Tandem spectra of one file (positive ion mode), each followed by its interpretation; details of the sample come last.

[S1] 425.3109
81.0705|37.0% "C6H9+"
83.0861|9.8% "C6H11+"
85.0655|36.5% "C5H9O+"
97.0653|12.8% "C6H9O+"
99.0809|100.0% "C6H11O+"
113.0602|8.5% "C6H9O2+"
115.0757|11.5% "C6H11O2+"
117.0914|24.8% "C6H13O2+"
143.1069|20.8% "C8H15O2+"
155.1069|17.4% "C9H15O2+"
157.1223|29.9% "C9H17O2+"
175.1333|9.3% "C9H19O3+"
215.1651|9.2% "C12H23O3+"
233.1747|9.3% "C12H25O4+ (loss of C9H20O4)"
Annotation: Likely formula C21H44O8 ([M+H]+, ion C21H45O8+). Estimated probability 0.88. It comes off at 7.3 min.

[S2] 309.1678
95.0861|8.7% "C7H11+"
107.0857|9.7% "C8H11+"
109.0652|8.5% "C7H9O+"
109.1015|8.1% "C8H13+"
119.0859|7.7% "C9H11+ (loss of C6H15NaO5)"
121.1015|8.5% "C9H13+ (loss of C6H13NaO5)"
123.0807|20.9% "C8H11O+ (loss of C7H15NaO4)"
179.1072|10.4% "C11H15O2+ (loss of C4H11NaO3)"
245.1535|10.1%
263.1647|9.4%
273.1848|8.0%
291.1591|21.0%
291.1955|8.3%
309.1679|100.0% "precursor"
Annotation: Best ion formula, uncertain: C15H26NaO5+. May be an in-source fragment. Estimated probability 0.88. It comes off at 7.3 min.

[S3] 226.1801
81.0705|2.0%
83.0861|2.1% "C6H11+ (loss of C7H13NO2)"
95.0861|2.4% "C7H11+ (loss of C6H13NO2)"
105.0339|3.8% "C7H5O+ (loss of C6H19NO)"
106.0372|5.4%
110.0968|5.2% "C7H12N+ (loss of C6H12O2)"
137.1329|1.4%
138.0914|3.9% "C8H12NO+ (loss of C5H12O)"
149.0598|6.7%
150.0631|18.0%
180.1748|15.4% "C12H22N+ (loss of CH2O2)"
198.1852|3.0% "C12H24NO+ (loss of CO)"
208.1697|50.8% "C13H22NO+ (loss of H2O)"
226.1802|100.0% "precursor"
Annotation: The ion is C13H24NO2+. A better scan would help confirm this. Estimated probability 0.96. It comes off at 7.5 min.

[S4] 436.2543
83.0861|27.9% "C6H11+"
111.0444|35.0% "C6H7O2+"
125.0962|28.1% "C8H13O+"
129.0548|46.8% "C6H9O3+"
147.0652|28.9% "C6H11O4+"
175.0967|26.8% "C8H15O4+"
189.1123|29.0% "C9H17O4+"
201.1121|71.8% "C10H17O4+"
213.1122|60.7% "C11H17O4+"
227.1277|79.7% "C12H19O4+"
231.1227|27.8% "C11H19O5+"
245.1381|29.3% "C12H21O5+ (loss of C8H17NO4)"
383.2087|25.4%
401.2176|100.0% "C20H33O8+ (loss of H2O + NH3)"
Annotation: Tentatively (AA-BD)2 linear, O=C(O)CCCCC(=O)OCCCCOC(=O)CCCCC(=O)OCCCCO (C20H34O9, [M+NH4]+). Estimated probability 0.59. It comes off at 7.5 min.
Possible structures for C20H34O9 [M+NH4]+ (probability): (AA-BD)2 linear, O=C(O)CCCCC(=O)OCCCCOC(=O)CCCCC(=O)OCCCCO (59%) | not listed (41%)

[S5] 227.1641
90.9771|30.5%
95.0860|35.1% "C7H11+ (loss of C6H12O3)"
99.0445|32.1% "C5H7O2+ (loss of C8H16O)"
100.1125|32.7%
107.0859|43.6% "C8H11+ (loss of C5H12O3)"
109.1013|24.8% "C8H13+ (loss of C5H10O3)"
121.1013|30.6% "C9H13+ (loss of C4H10O3)"
133.1012|25.8% "C10H13+ (loss of C3H10O3)"
149.1325|100.0% "C11H17+ (loss of C2H6O3)"
151.1120|27.2% "C10H15O+ (loss of C3H8O2)"
163.1480|47.0% "C12H19+ (loss of CH2O2 + H2O)"
173.1324|29.1% "C13H17+ (loss of 3 H2O)"
191.1431|58.7% "C13H19O+ (loss of 2 H2O)"
209.1525|68.4%
Annotation: Likely formula C13H22O3 ([M+H]+, ion C13H23O3+). Estimated probability 0.85. It comes off at 7.6 min.
Possible structures for C13H22O3 [M+H]+ (probability): tridecane-2,7,12-trione, CC(=O)CCCCC(=O)CCCCC(C)=O (20%) | not listed (80%)

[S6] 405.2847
81.0704|15.6% "C6H9+"
85.1018|15.9% "C6H13+"
93.0703|15.4% "C7H9+"
95.0859|21.5% "C7H11+"
107.0861|14.2% "C8H11+"
109.1016|12.5% "C8H13+"
113.0964|14.9% "C7H13O+"
121.1015|20.5% "C9H13+"
135.1169|12.5% "C10H15+"
139.1118|13.9% "C9H15O+"
165.1275|29.2% "C11H17O+"
277.2161|100.0% "C18H29O2+ (loss of C3H12O5)"
295.2265|43.3% "C18H31O3+ (loss of C3H10O4)"
369.2657|13.2%
Annotation: A weak lead: MG 18:1;O3, C21H40O7, [M+H]+. Estimated probability 0.53. It comes off at 7.7 min.

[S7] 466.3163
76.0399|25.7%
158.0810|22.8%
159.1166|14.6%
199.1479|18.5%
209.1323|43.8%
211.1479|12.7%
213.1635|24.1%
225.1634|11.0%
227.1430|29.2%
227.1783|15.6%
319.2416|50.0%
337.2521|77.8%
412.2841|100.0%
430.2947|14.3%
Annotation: The ion is C26H44NO6+. It comes off at 7.7 min.

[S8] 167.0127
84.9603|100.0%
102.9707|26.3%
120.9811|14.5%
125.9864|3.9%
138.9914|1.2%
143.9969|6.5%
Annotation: Likely inorganic or metal-containing ion. Estimated probability 0.80. It comes off at 7.9 min.

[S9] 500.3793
81.0705|5.0% "C6H9+"
85.0654|5.1% "C5H9O+"
87.0446|10.3% "C4H7O2+"
89.0601|10.4% "C4H9O2+"
97.0655|7.1% "C6H9O+"
99.0810|14.9% "C6H11O+"
101.0966|4.8% "C6H13O+"
115.0757|24.8% "C6H11O2+"
117.0913|100.0% "C6H13O2+"
157.1224|6.1% "C9H17O2+"
175.1330|43.2% "C9H19O3+"
233.1755|17.9% "C12H25O4+"
291.2166|4.5%
483.3523|8.1%
Annotation: Likely PPG (8), CC(O)COC(C)COC(C)COC(C)COC(C)COC(C)COC(C)COC(C)CO (C24H50O9, [M+NH4]+). Class: Organooxygen compounds. Estimated probability 0.75. It comes off at 7.9 min.
Possible structures for C24H50O9 [M+NH4]+ (probability): PPG (8), CC(O)COC(C)COC(C)COC(C)COC(C)COC(C)COC(C)COC(C)CO (75%) | OCCCOCCCOCCCOCCCOCCCOCCCOCCCOCCCO (5%) | CC(O)COC(C)COC(C)COC(C)COCC(C)OCC(C)OCC(C)OCC(C)O (4%) | not listed (16%)

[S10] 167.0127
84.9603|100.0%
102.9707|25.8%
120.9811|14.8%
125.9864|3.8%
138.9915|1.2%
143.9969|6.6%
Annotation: Likely inorganic or metal-containing ion. Estimated probability 0.80. It comes off at 8.0 min.

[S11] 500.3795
81.0704|21.2% "C6H9+"
85.0653|37.2% "C5H9O+"
97.0653|14.7% "C6H9O+"
99.0809|100.0% "C6H11O+"
115.0755|36.7% "C6H11O2+"
117.0913|94.5% "C6H13O2+"
143.1069|13.9% "C8H15O2+"
155.1070|23.4% "C9H15O2+"
157.1224|37.9% "C9H17O2+"
175.1324|36.8% "C9H19O3+"
215.1644|19.3% "C12H23O3+"
233.1745|31.8% "C12H25O4+"
291.2166|14.8%
483.3518|22.9%
Annotation: Tentatively PPG (8), CC(O)COC(C)COC(C)COC(C)COC(C)COC(C)COC(C)COC(C)CO or a related isomer (C24H50O9, [M+NH4]+). Class: Organooxygen compounds. Estimated probability 0.51. It comes off at 8.0 min.
Possible structures for C24H50O9 [M+NH4]+ (probability): PPG (8), CC(O)COC(C)COC(C)COC(C)COC(C)COC(C)COC(C)COC(C)CO (14%) | OCCCOCCCOCCCOCCCOCCCOCCCOCCCOCCCO (6%) | not listed (80%)

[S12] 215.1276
77.0063|33.1%
81.0705|52.1% "C6H9+ (loss of C5H10O4)"
83.0498|30.8% "C5H7O+ (loss of C6H12O3)"
83.0861|39.5% "C6H11+ (loss of C5H8O4)"
95.0860|93.2% "C7H11+ (loss of C4H8O4)"
101.0602|90.1% "C5H9O2+ (loss of C6H10O2)"
105.0703|34.8% "C8H9+ (loss of C3H10O4)"
109.1015|72.3% "C8H13+ (loss of C3H6O4)"
111.0444|98.0% "C6H7O2+ (loss of C5H12O2)"
121.1015|53.0% "C9H13+ (loss of C2H6O4)"
129.0548|82.2% "C6H9O3+ (loss of C5H10O)"
147.0653|42.0% "C6H11O4+ (loss of C5H8)"
161.1326|95.6%
215.1276|100.0% "precursor"
Annotation: Likely formula C11H18O4 ([M+H]+, ion C11H19O4+). Estimated probability 0.83. It comes off at 8.0 min.

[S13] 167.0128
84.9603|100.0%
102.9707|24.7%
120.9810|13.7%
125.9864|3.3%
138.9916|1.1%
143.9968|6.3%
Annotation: Likely inorganic or metal-containing ion. Estimated probability 0.80. It comes off at 8.2 min.

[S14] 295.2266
81.0706|24.9% "C6H9+"
93.0703|22.0% "C7H9+"
95.0860|24.5% "C7H11+"
97.1017|23.7% "C7H13+ (loss of C11H18O3)"
107.0859|25.4% "C8H11+ (loss of C10H20O3)"
109.1015|28.2% "C8H13+ (loss of C10H18O3)"
123.0807|24.5% "C8H11O+ (loss of C10H20O2)"
125.0963|28.0% "C8H13O+ (loss of C10H18O2)"
165.1274|20.1% "C11H17O+ (loss of C7H14O2)"
217.0414|100.0%
219.0572|34.5%
277.1781|58.9%
277.2161|60.6% "C18H29O2+ (loss of H2O)"
295.2266|84.6% "precursor"
Annotation: The ion is C18H31O3+. Estimated probability 1.00. It comes off at 8.2 min.

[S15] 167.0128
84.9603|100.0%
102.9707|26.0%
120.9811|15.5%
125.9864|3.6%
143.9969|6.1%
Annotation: Likely inorganic or metal-containing ion. Estimated probability 0.80. It comes off at 8.3 min.

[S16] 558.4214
81.0705|4.8% "C6H9+"
83.0862|4.6% "C6H11+"
89.0603|40.1% "C4H9O2+"
95.0863|4.6% "C7H11+"
97.1016|9.9% "C7H13+"
109.1018|4.7% "C8H13+"
115.0754|13.5% "C6H11O2+"
117.0913|100.0% "C6H13O2+"
133.0863|21.4% "C6H13O3+"
175.1330|48.2% "C9H19O3+"
177.1131|7.2% "C8H17O4+"
233.1743|15.1% "C12H25O4+"
371.2302|4.9%
523.3835|6.8%
Annotation: Tentatively PPG (9), CC(O)COC(C)COC(C)COC(C)COC(C)COC(C)COC(C)COC(C)COC(C)CO (C27H56O10, [M+NH4]+). Class: Organooxygen compounds. Estimated probability 0.63. It comes off at 8.3 min.
Possible structures for C27H56O10 [M+NH4]+ (probability): PPG (9), CC(O)COC(C)COC(C)COC(C)COC(C)COC(C)COC(C)COC(C)COC(C)CO (63%) | not listed (37%)

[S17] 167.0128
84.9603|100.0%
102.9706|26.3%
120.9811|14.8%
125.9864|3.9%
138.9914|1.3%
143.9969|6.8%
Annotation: Likely inorganic or metal-containing ion. Estimated probability 0.80. It comes off at 8.5 min.

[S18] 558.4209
87.0447|11.0% "C4H7O2+"
89.0603|7.7% "C4H9O2+"
97.0653|2.7%
99.0809|7.3% "C6H11O+"
101.0966|5.1% "C6H13O+"
115.0757|21.5% "C6H11O2+"
117.0912|100.0% "C6H13O2+"
147.1021|2.6%
157.1222|5.3% "C9H17O2+"
175.1329|39.1% "C9H19O3+"
233.1747|18.5% "C12H25O4+"
251.1850|2.4%
291.2174|4.5% "C15H31O5+"
541.3936|3.0%
Annotation: Tentatively PPG (9), CC(O)COC(C)COC(C)COC(C)COC(C)COC(C)COC(C)COC(C)COC(C)CO (C27H56O10, [M+NH4]+). Class: Organooxygen compounds. Estimated probability 0.67. It comes off at 8.6 min.
Possible structures for C27H56O10 [M+NH4]+ (probability): PPG (9), CC(O)COC(C)COC(C)COC(C)COC(C)COC(C)COC(C)COC(C)COC(C)CO (67%) | not listed (33%)

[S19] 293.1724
91.0546|5.3% "C7H7+"
101.0601|4.0% "C5H9O2+ (loss of C10H17NaO2)"
107.0861|4.2% "C8H11+ (loss of C7H15NaO4)"
111.0443|5.8% "C6H7O2+ (loss of C9H19NaO2)"
112.0478|4.2%
119.0859|4.0% "C9H11+ (loss of C6H15NaO4)"
129.0550|7.9% "C6H9O3+ (loss of C9H17NaO)"
130.0584|6.3%
147.0655|5.3% "C6H11O4+ (loss of C9H15Na)"
148.0686|3.9%
216.1307|4.4%
258.1780|7.8%
275.1647|5.1%
293.1731|100.0% "precursor"
Annotation: Likely formula C15H26O4 ([M+Na]+, ion C15H26NaO4+). Another ion of the same compound would help confirm this. Estimated probability 0.79. It comes off at 8.6 min.

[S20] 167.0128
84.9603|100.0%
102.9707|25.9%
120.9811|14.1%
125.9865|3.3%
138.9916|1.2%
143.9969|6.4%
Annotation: Likely inorganic or metal-containing ion. Estimated probability 0.80. It comes off at 8.6 min.

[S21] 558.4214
81.0705|19.2% "C6H9+"
85.0654|44.1% "C5H9O+"
97.0653|17.7% "C6H9O+"
99.0810|88.8% "C6H11O+"
115.0757|34.3% "C6H11O2+"
117.0914|100.0% "C6H13O2+"
127.1122|15.0% "C8H15O+"
143.1070|19.6% "C8H15O2+"
155.1074|15.2% "C9H15O2+"
157.1223|32.2% "C9H17O2+"
175.1331|40.6% "C9H19O3+"
215.1651|14.5% "C12H23O3+"
233.1750|30.1% "C12H25O4+"
541.3958|10.3% "C27H57O10+ (loss of NH3)"
Annotation: Tentatively PPG (9), CC(O)COC(C)COC(C)COC(C)COC(C)COC(C)COC(C)COC(C)COC(C)CO or a related isomer (C27H56O10, [M+NH4]+). Estimated probability 0.53. It comes off at 8.7 min.
Possible structures for C27H56O10 [M+NH4]+ (probability): PPG (9), CC(O)COC(C)COC(C)COC(C)COC(C)COC(C)COC(C)COC(C)COC(C)CO (17%) | not listed (83%)

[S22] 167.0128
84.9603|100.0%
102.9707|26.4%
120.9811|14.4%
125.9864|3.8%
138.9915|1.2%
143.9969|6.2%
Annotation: Likely inorganic or metal-containing ion. Estimated probability 0.80. It comes off at 8.8 min.

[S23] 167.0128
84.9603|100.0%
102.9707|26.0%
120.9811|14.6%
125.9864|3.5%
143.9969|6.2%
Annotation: Likely inorganic or metal-containing ion. Estimated probability 0.80. It comes off at 8.9 min.

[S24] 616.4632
87.0446|4.3% "C4H7O2+"
89.0602|24.3% "C4H9O2+"
95.0860|4.3% "C7H11+"
97.0655|3.3%
97.1018|4.9% "C7H13+"
99.0810|4.1% "C6H11O+"
101.0966|4.3% "C6H13O+"
111.1166|3.4%
115.0755|18.7% "C6H11O2+"
117.0913|100.0% "C6H13O2+"
133.0860|18.2% "C6H13O3+"
175.1328|42.1% "C9H19O3+"
177.1130|3.5%
233.1744|11.9% "C12H25O4+"
Annotation: [M+NH4]+ of C30H62O11; probably PPG (10), CC(O)COC(C)COC(C)COC(C)COC(C)COC(C)COC(C)COC(C)COC(C)COC(C)CO or a near isomer. Class: Organooxygen compounds. Estimated probability 0.90. It comes off at 9.0 min.
Possible structures for C30H62O11 [M+NH4]+ (probability): PPG (10), CC(O)COC(C)COC(C)COC(C)COC(C)COC(C)COC(C)COC(C)COC(C)COC(C)CO (47%) | CC(O)COC(C)COC(C)COC(C)COC(C)COCC(C)OCC(C)OCC(C)OCC(C)OCC(C)O (5%) | not listed (48%)

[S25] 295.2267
79.0549|17.1% "C6H7+"
81.0705|20.4% "C6H9+"
93.0704|21.7% "C7H9+"
95.0860|21.2% "C7H11+"
97.0653|41.4% "C6H9O+ (loss of C12H22O2)"
99.0808|14.5% "C6H11O+ (loss of C12H20O2)"
107.0858|14.6% "C8H11+ (loss of C10H20O3)"
109.1016|17.3% "C8H13+ (loss of C10H18O3)"
121.1015|15.4% "C9H13+ (loss of C9H18O3)"
151.1118|24.6% "C10H15O+ (loss of C8H16O2)"
171.1381|16.6% "C10H19O2+ (loss of C8H12O)"
172.1413|37.0%
277.2160|71.5% "C18H29O2+ (loss of H2O)"
295.2262|100.0% "precursor"
Annotation: Likely formula C18H30O3 ([M+H]+, ion C18H31O3+). Estimated probability 0.71. It comes off at 9.0 min.

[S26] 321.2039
81.0705|4.7% "C6H9+"
95.0860|7.4% "C7H11+"
109.1014|5.4% "C8H13+"
121.1012|5.3% "C9H13+"
133.1013|5.5% "C10H13+ (loss of C7H17NaO4)"
145.1015|6.3% "C11H13+ (loss of C6H17NaO4)"
147.1169|5.5% "C11H15+ (loss of C6H15NaO4)"
189.1277|4.8%
233.1876|6.3% "C14H26NaO+ (loss of C3H4O3)"
257.1895|13.1%
259.2057|7.9%
275.2005|16.1%
303.1945|9.9% "C17H28NaO3+ (loss of H2O)"
321.2036|100.0% "precursor"
Annotation: Best ion formula, uncertain: C17H30NaO4+. Another ion of the same compound would help confirm this. Estimated probability 0.87. It comes off at 9.2 min.

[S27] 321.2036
95.0859|1.3% "C7H11+"
107.0857|1.4% "C8H11+"
109.0651|1.2% "C7H9O+"
109.1015|1.1% "C8H13+"
111.0057|1.6% "C3H4NaO3+"
119.0856|1.1% "C9H11+"
121.1014|1.1% "C9H13+"
133.1014|1.3% "C10H13+ (loss of C7H17NaO4)"
147.1170|1.1% "C11H15+ (loss of C6H15NaO4)"
233.1875|26.0% "C14H26NaO+ (loss of C3H4O3)"
259.2035|5.3% "C16H28NaO+ (loss of CH2O3)"
275.1989|2.1% "C16H28NaO2+ (loss of CH2O2)"
303.1931|21.4% "C17H28NaO3+ (loss of H2O)"
321.2036|100.0% "precursor"
Annotation: Best ion formula, uncertain: C17H30NaO4+. Estimated probability 0.57. It comes off at 9.3 min.

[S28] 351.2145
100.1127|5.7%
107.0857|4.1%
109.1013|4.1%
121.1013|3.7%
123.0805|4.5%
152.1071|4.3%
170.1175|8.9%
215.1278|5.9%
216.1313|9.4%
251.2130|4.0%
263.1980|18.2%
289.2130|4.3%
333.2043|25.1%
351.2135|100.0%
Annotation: Losses from the precursor: H2O to 333.2043. Fragments with one fitting formula: 170.1175 C9H16NO2+, 152.1071 C9H14NO+, 123.0805 C8H11O+, 121.1013 C9H13+, 109.1013 C8H13+, 107.0857 C8H11+, 100.1127 C6H14N+. It comes off at 9.4 min.

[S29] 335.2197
81.0704|6.0% "C6H9+"
95.0861|8.6% "C7H11+"
107.0857|4.9% "C8H11+"
109.1015|10.5% "C8H13+"
119.0856|5.1% "C9H11+"
121.1013|6.1% "C9H13+"
123.0807|5.2% "C8H11O+"
151.1114|4.7% "C10H15O+ (loss of C8H17NaO3)"
159.1168|4.5% "C12H15+ (loss of C6H17NaO4)"
201.1637|4.7% "C15H21+ (loss of C3H11NaO4)"
299.2000|4.9%
317.2096|6.5% "C18H30NaO3+ (loss of H2O)"
318.1778|11.5%
335.2187|100.0% "precursor"
Annotation: Likely formula C18H32O4 ([M+Na]+, ion C18H32NaO4+). A better scan would help confirm this. Estimated probability 0.78. It comes off at 9.5 min.

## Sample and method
Source given for the study: environmental samples
Instrument: Q Exactive
Sample: setting: reef; extract: solid phase extraction (PPL), methanol elution; depth (m): 10; method: C18 reverse phase, Q Exactive; material: seawater dissolved organic matter
Project: DOM samples from Aruba 2019
Repository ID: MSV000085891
